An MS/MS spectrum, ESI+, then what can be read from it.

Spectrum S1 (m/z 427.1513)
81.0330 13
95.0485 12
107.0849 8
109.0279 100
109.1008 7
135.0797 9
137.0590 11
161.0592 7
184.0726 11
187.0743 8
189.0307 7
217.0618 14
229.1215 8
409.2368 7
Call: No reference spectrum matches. Tentative formulas, best first: C20H28O8P+ (84% of fragment height). Small ions: 137.0590 C8H9O2+, 135.0797 C9H11O+, 109.1008 C8H13+, 109.0279 C6H5O2+, 107.0849 C8H11+, 95.0485 C6H7O+, 81.0330 C5H5O+. Retention 8.2 min.

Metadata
Source given for the study: environmental samples
Mass spectrometer: LTQ Orbitrap Elite
Preparation in this study: Seawater dissolved organic matter extracted by PPL solid-phase extraction; DDA LC-MS/MS in positive mode on an LTQ Orbitrap Elite.
Material: seawater dissolved organic matter
Setting: coastal pier, diel sampling
Method: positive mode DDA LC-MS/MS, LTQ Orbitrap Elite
Extract: PPL solid-phase extraction
Title: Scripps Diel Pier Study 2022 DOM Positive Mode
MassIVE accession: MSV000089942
